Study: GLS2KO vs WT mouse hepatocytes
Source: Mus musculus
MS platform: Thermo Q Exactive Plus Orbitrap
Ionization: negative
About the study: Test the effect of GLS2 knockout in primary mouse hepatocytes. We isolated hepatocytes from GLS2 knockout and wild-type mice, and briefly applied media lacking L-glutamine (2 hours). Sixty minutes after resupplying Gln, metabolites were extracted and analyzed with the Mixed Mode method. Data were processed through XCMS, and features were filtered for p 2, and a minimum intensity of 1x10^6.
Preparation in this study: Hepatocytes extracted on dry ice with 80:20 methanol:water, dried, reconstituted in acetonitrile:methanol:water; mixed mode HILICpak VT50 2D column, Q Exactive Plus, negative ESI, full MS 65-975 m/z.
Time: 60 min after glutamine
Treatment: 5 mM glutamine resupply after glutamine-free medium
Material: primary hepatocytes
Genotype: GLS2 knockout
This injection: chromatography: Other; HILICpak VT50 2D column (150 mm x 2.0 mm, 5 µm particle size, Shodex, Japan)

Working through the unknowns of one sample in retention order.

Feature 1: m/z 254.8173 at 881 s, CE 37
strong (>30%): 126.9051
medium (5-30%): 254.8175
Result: Reads as inorganic or metal-containing ion.

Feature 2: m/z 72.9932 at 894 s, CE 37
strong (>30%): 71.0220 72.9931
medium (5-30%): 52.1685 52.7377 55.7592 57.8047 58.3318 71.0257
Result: Tentative composition C2HO3-. Possibly formed in the source. Some main peaks are unassigned, so the spectrum may be mixed.

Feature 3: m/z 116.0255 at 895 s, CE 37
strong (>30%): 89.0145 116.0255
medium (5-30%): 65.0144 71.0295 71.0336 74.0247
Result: Ion C6H2N3-, likely [M-H]- of C6H3N3; structure open. The spectrum may be mixed.

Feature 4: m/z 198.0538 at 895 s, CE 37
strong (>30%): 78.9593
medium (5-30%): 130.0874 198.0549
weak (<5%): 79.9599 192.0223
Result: Ion C5H13NO5P-, likely [M-H]- of C5H14NO5P; structure open. Class: Organic phosphoric acids and derivatives.
Peak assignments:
  78.9593 O3P-
  198.0549 precursor
Chance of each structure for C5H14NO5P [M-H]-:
  CC(O)CNCCOP(=O)(O)O (in silico), p=10%
  not listed, p=90%

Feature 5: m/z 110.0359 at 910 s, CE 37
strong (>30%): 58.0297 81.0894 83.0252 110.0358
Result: Ion C4H4N3O-, likely [M-H]- of C4H5N3O; structure open.

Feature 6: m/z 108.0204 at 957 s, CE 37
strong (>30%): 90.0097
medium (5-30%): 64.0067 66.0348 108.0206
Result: Ion C4H2N3O-, likely [M-H]- of C4H3N3O; structure open.
Peak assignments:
  90.0097 C4N3- loss of H2O
  108.0206 precursor

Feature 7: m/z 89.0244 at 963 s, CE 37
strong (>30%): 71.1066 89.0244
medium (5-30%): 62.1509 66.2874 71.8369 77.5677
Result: The ion is C3H5O3-. This scan alone may not settle the call.

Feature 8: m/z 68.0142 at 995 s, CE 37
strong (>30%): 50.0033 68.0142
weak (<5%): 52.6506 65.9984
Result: The ion is C3H2NO-. This ion alone may not settle the call.
Peak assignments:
  50.0033 C3N- loss of H2O
  68.0142 precursor

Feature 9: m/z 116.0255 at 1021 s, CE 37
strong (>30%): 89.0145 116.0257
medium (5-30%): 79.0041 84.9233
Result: Ion C6H2N3-, likely [M-H]- of C6H3N3; structure open. The spectrum may be mixed.

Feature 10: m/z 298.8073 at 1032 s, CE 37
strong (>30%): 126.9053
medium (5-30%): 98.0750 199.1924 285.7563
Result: Reads as inorganic or metal-containing ion.

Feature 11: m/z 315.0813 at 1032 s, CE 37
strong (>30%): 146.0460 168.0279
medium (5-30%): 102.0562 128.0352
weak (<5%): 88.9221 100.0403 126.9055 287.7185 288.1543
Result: Unassigned.

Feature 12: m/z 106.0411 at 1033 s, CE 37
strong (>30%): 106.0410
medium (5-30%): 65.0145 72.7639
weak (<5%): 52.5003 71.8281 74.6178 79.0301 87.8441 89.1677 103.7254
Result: The ion is C5H4N3-.
Peak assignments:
  65.0145 C3HN2- loss of C2H3N
  79.0301 C4H3N2- loss of HCN
  106.0410 precursor

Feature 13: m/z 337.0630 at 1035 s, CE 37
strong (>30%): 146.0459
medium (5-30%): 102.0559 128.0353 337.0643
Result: Tentative formulas, best first: C9H13N4O10- 0.11.

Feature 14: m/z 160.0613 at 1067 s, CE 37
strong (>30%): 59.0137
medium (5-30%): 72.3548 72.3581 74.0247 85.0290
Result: The ion is C6H10NO4-.
Peak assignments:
  59.0137 C2H3O2-
  74.0247 C2H4NO2- loss of C4H6O2
  85.0290 C4H5O2- loss of C2H5NO2

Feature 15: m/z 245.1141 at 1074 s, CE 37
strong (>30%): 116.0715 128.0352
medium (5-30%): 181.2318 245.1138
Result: Tentative composition C10H17N2O5-. Class: Carboxylic acids and derivatives.
Peak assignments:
  116.0715 C5H10NO2-
  128.0352 C5H6NO3-
  245.1138 precursor

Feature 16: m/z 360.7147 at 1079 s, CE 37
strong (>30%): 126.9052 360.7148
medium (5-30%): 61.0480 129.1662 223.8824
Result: Reads as inorganic or metal-containing ion.
